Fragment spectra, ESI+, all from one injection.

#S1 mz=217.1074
strong (>30%): 129.0182 [C5H5O4+ (loss of C5H12O)]
medium (5-30%): 101.0234 [C4H5O3+] 119.0340 [C4H7O4+ (loss of C6H10O)] 143.0340 [C6H7O4+ (loss of C4H10O)]
weak (<5%): 185.0809 [C9H13O4+ (loss of CH4O)]
Assignment: Tentative composition C10H17O5+. Likely class: Keto acids and derivatives. Confidence 0.84. Retention time: 7.2 min.

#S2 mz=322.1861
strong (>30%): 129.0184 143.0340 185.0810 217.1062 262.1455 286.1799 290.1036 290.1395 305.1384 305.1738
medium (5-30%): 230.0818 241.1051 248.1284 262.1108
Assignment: Tentative composition C14H28NO7+. This scan alone may not settle the call. Retention time: 7.2 min.

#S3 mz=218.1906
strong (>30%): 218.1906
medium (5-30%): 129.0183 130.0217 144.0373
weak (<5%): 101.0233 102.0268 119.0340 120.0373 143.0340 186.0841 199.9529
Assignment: No annotation. Retention time: 7.2 min.

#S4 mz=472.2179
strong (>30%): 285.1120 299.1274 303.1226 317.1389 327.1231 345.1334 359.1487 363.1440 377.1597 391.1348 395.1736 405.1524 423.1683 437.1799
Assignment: C22H34NO10+; most likely C22H30O10 as [M+NH4]+. No structure assigned. Retention time: 7.2 min.

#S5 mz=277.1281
strong (>30%): 129.0183 [C5H5O4+] 143.0340 [C6H7O4+] 185.0809 [C9H13O4+ (loss of C3H8O3)]
medium (5-30%): 101.0234 [C4H5O3+] 119.0340 [C4H7O4+] 139.0027
weak (<5%): 111.0077 157.0133 171.0289 217.1065 [C10H17O5+ (loss of C2H4O2)]
Assignment: [M+H]+ of C12H20O7; best candidate, uncertain: CCCCOC(=O)CC(O)(CC(=O)OC)C(=O)OC. Confidence 0.50. Retention time: 7.2 min.
Ranked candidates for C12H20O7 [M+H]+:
  CCCCOC(=O)CC(O)(CC(=O)OC)C(=O)OC (0.50)
  none of these (0.50)

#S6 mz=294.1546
strong (>30%): 129.0183 [C5H5O4+] 143.0340 [C6H7O4+] 185.0810 [C9H13O4+] 217.1073 [C10H17O5+ (loss of C2H7NO2)]
medium (5-30%): 101.0234 [C4H5O3+] 119.0340 [C4H7O4+] 134.0965 171.0289 175.0602 [C7H11O5+]
weak (<5%): 139.0026 188.1067 234.1125 262.1437
Assignment: [M+NH4]+ of C12H20O7; best candidate, uncertain: CCCCOC(=O)CC(O)(CC(=O)OC)C(=O)OC. Confidence 0.64. Retention time: 7.2 min.
Ranked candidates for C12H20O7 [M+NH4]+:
  CCCCOC(=O)CC(O)(CC(=O)OC)C(=O)OC (0.64)
  none of these (0.36)

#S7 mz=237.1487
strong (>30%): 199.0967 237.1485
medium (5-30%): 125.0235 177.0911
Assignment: C14H21O3+; most likely C14H20O3 as [M+H]+. No structure assigned. Much of the strong signal is not assigned to this ion. Retention time: 7.2 min.

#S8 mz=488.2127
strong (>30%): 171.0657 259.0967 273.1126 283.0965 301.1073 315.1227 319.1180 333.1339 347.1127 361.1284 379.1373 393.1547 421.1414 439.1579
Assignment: Tentative composition C22H34NO11+. This ion alone may not settle the call. Retention time: 7.3 min.

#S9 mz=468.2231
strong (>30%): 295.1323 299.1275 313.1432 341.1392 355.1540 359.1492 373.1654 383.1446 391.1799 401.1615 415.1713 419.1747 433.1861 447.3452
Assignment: C23H34NO9+; most likely C23H30O9 as [M+NH4]+. No structure assigned. Retention time: 7.3 min.

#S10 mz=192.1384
strong (>30%): 119.0493 [C8H7O+ (loss of C4H11N)] 192.1384 [precursor]
medium (5-30%): 100.0758 [C5H10NO+ (loss of C7H8)]
weak (<5%): 91.0543
Assignment: [M+H]+ of C12H17NO; best candidate, uncertain: DEET, CCN(CC)C(=O)c1cccc(C)c1. Likely class: Benzene and substituted derivatives. Confidence 0.69. Retention time: 7.4 min.
Ranked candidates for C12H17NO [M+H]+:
  DEET, CCN(CC)C(=O)c1cccc(C)c1 (0.69)
  none of these (0.31)

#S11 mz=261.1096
strong (>30%): 261.1103 [precursor]
medium (5-30%): 145.1013 [C11H13+] 173.0958 [C12H13O+ (loss of CH5NaO3)] 187.1115 [C13H15O+ (loss of H3NaO3)] 201.0909 [C13H13O2+ (loss of H5NaO2)] 201.1276 243.1378
weak (<5%): 105.0700 [C8H9+] 131.0855 [C10H11+] 159.0806 [C11H11O+] 159.1172 [C12H15+] 173.1322 215.1071 215.1429
Assignment: Tentative composition C13H18NaO4+. Confidence 0.77. Retention time: 7.4 min.

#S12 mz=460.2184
strong (>30%): 231.1013 [C14H15O3+] 245.1169 [C15H17O3+] 273.1119 287.1276 305.1387 333.1334 [C18H21O6+] 347.1494 [C19H23O6+] 351.1446 [C18H23O7+] 361.1281 [C19H21O7+ (loss of C2H13NO3)] 365.1598 [C19H25O7+ (loss of C2H9NO3)] 379.1390 [C19H23O8+ (loss of C2H11NO2)] 393.1530 411.1673 425.1840
Assignment: C21H34NO10+; most likely C21H30O10 as [M+NH4]+. No structure assigned. Confidence 0.86. Retention time: 7.4 min.

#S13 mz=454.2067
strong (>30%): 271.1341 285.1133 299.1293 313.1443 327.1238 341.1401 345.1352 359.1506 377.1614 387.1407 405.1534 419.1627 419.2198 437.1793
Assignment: Ion formula C22H32NO9+; adduct and structure open. Retention time: 7.4 min.

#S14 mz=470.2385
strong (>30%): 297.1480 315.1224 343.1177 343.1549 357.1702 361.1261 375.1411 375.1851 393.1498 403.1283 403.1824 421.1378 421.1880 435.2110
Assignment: C23H36NO9+; most likely C23H32O9 as [M+NH4]+. No structure assigned. Much of the strong signal is not assigned to this ion. Retention time: 7.4 min.

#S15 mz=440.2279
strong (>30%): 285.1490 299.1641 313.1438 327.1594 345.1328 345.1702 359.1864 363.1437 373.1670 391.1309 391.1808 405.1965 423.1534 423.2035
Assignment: C22H34NO8+; most likely C22H30O8 as [M+NH4]+. No structure assigned. Retention time: 7.5 min.

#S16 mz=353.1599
strong (>30%): 145.1011 [C11H13+] 159.0807 [C11H11O+] 173.0963 [C12H13O+] 187.1117 [C13H15O+] 201.0911 [C13H13O2+] 205.1225 [C13H17O2+] 215.1070 [C14H15O2+] 219.1021 [C13H15O3+] 233.1172 [C14H17O3+] 261.1119 [C15H17O4+ (loss of C3H8O3)] 275.1278 [C16H19O4+ (loss of C2H6O3)] 293.1383 [C16H21O5+ (loss of C2H4O2)] 300.1525 353.1590 [precursor]
Assignment: C18H25O7+; most likely C18H24O7 as [M+H]+. No structure assigned. Confidence 0.88. Retention time: 7.5 min.

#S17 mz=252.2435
strong (>30%): 252.2434 [precursor]
medium (5-30%): 125.1074 [C7H13N2+]
weak (<5%): 83.0856 [C6H11+] 153.1387 [C9H17N2+ (loss of C6H13N)] 170.1653 [C9H20N3+ (loss of C6H10)] 203.0704 207.1857 [C13H23N2+ (loss of C2H7N)]
Assignment: [M+H]+ of C15H29N3; best candidate, uncertain: 2,3-dicyclohexyl-1,1-dimethylguanidine, CN(C)C(=NC1CCCCC1)NC1CCCCC1. Confidence 0.51. Retention time: 7.5 min.
Ranked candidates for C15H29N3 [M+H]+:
  2,3-dicyclohexyl-1,1-dimethylguanidine, CN(C)C(=NC1CCCCC1)NC1CCCCC1 (0.51)
  none of these (0.49)

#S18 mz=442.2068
strong (>30%): 269.1176 273.1118 287.1274 301.1433 [C18H21O4+] 315.1227 [C18H19O5+] 329.1384 [C19H21O5+] 333.1333 [C18H21O6+] 343.1176 [C19H19O6+ (loss of C2H13NO3)] 347.1489 [C19H23O6+ (loss of C2H9NO3)] 361.1282 [C19H21O7+ (loss of C2H11NO2)] 365.1595 [C19H25O7+ (loss of C2H7NO2)] 375.1413 393.1530 407.1641
Assignment: C21H32NO9+; most likely C21H28O9 as [M+NH4]+. No structure assigned. Confidence 0.99. Retention time: 7.5 min.

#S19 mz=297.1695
strong (>30%): 133.1013 [C10H13+] 141.0547 [C7H9O3+] 159.0806 [C11H11O+] 161.1326 [C12H17+] 177.0912 [C11H13O2+] 201.1273 [C14H17O+ (loss of C2H8O4)] 205.0862 219.1380 [C14H19O2+ (loss of C2H6O3)] 237.1120 [C13H17O4+ (loss of C3H8O)] 247.1331 [C15H19O3+ (loss of CH6O2)] 265.1070 279.1576 297.1693 [precursor]
medium (5-30%): 191.1070 [C12H15O2+]
Assignment: C16H25O5+; most likely C16H24O5 as [M+H]+. No structure assigned. Confidence 0.87. Retention time: 7.5 min.

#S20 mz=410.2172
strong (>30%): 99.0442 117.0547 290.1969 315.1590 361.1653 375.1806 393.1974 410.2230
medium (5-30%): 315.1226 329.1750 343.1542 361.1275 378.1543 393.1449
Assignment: Tentative formulas, best first: C21H32NO7+ 0.45. Mass differences fit H2O + NH3 to 375.1806. Low-mass fragments fit 117.0547 C5H9O3+, 99.0442 C5H7O2+. Retention time: 7.6 min.

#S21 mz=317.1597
strong (>30%): 115.0755 [C6H11O2+] 129.0183 [C5H5O4+]
medium (5-30%): 101.0599 [C5H9O2+] 119.0856 [C9H11+] 143.0338 [C6H7O4+] 147.0804 [C10H11O+] 157.0136 [C6H5O5+] 171.0288 [C7H7O5+] 185.0812 [C9H13O4+] 207.1015 [C12H15O3+]
weak (<5%): 139.0028 193.0866 257.1150 299.1640
Assignment: Tentative composition C15H25O7+. Confidence 0.85. Retention time: 7.6 min.

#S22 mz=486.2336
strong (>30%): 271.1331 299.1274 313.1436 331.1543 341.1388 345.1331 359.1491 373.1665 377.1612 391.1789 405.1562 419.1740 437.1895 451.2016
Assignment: Ion formula C23H36NO10+; adduct and structure open. Retention time: 7.6 min.

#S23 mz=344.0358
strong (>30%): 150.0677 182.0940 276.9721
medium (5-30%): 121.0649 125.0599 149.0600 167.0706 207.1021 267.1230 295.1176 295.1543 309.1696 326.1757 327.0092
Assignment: Tentative formulas, best first: C14H15ClNO5S+ 0.33. Mass differences fit NH3 to 327.0092. Low-mass fragments fit 125.0599 C7H9O2+, 121.0649 C8H9O+. Retention time: 7.6 min.

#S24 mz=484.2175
strong (>30%): 269.1175 297.1119 311.1280 329.1389 357.1333 [C20H21O6+] 361.1654 [C20H25O6+] 371.1472 371.1901 375.1440 [C20H23O7+] 389.1586 [C21H25O7+ (loss of C2H9NO3)] 407.1702 [C21H27O8+ (loss of C2H7NO2)] 417.1484 435.1623 449.1728
Assignment: C23H34NO10+; most likely C23H30O10 as [M+NH4]+. No structure assigned. Confidence 0.93. Retention time: 7.6 min.

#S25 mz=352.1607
strong (>30%): 129.0184 [C5H5O4+] 143.0341 [C6H7O4+] 185.0811 [C9H13O4+]
medium (5-30%): 101.0234 [C4H5O3+] 111.0077 [C5H3O3+] 217.1072 [C10H17O5+] 335.1478 338.1232
weak (<5%): 119.0341 317.1420 317.1743 320.1127 320.1503 335.1855
Assignment: [M+NH4]+ of C14H22O9; a weak lead is CCCCOC(=O)COC(=O)CC(O)(CC(=O)OC)C(=O)OC or something close to it. Likely class: Carboxylic acids and derivatives. Confidence 0.53. Retention time: 7.6 min.

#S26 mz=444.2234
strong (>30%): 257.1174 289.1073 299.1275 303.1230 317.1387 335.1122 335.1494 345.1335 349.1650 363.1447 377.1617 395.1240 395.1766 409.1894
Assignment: C21H34NO9+; most likely C21H30O9 as [M+NH4]+. No structure assigned. Retention time: 7.6 min.

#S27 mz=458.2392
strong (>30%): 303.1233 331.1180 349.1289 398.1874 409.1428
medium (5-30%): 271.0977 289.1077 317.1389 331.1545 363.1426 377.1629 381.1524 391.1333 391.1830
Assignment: Ion formula C22H36NO9+; adduct and structure open. Retention time: 7.7 min.

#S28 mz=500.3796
strong (>30%): 117.0911 [C6H13O2+] 175.1331 [C9H19O3+]
medium (5-30%): 115.0755 [C6H11O2+] 233.1749 [C12H25O4+] 447.3474 483.3525 [C24H51O9+ (loss of NH3)]
weak (<5%): 99.0804 [C6H11O+] 101.0962 [C6H13O+] 291.2162 355.1548 373.1241 405.1988 433.1943 451.1462
Assignment: [M+NH4]+ of C24H50O9, probably PPG (8), CC(O)COC(C)COC(C)COC(C)COC(C)COC(C)COC(C)COC(C)CO. Confidence 0.74. Retention time: 7.8 min.
Ranked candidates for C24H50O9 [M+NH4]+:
  PPG (8), CC(O)COC(C)COC(C)COC(C)COC(C)COC(C)COC(C)COC(C)CO (0.74)
  OCCCOCCCOCCCOCCCOCCCOCCCOCCCOCCCO (0.05)
  CC(O)COC(C)COC(C)COC(C)COCC(C)OCC(C)OCC(C)OCC(C)O (0.04)
  none of these (0.17)

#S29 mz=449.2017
strong (>30%): 115.0755 [C6H11O2+] 129.0183 [C5H5O4+]
medium (5-30%): 87.0442 [C4H7O2+] 139.0026 149.0233 [C8H5O3+] 150.0267 157.0132 [C6H5O5+] 185.0811 [C9H13O4+] 207.0654 [C11H11O4+] 208.0687 217.0342 [C8H9O7+] 258.2217
weak (<5%): 447.3459
Assignment: C20H33O11+; most likely C20H32O11 as [M+H]+. No structure assigned. Likely class: Carboxylic acids and derivatives. Confidence 0.85. Retention time: 7.8 min.

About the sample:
Study organism: Coral reef
Sample: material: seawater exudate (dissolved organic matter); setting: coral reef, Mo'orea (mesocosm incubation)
Study: IIN - Coral Reef Metabolites Moorea
Tags: GNPS, iin, coral reef, Moorea
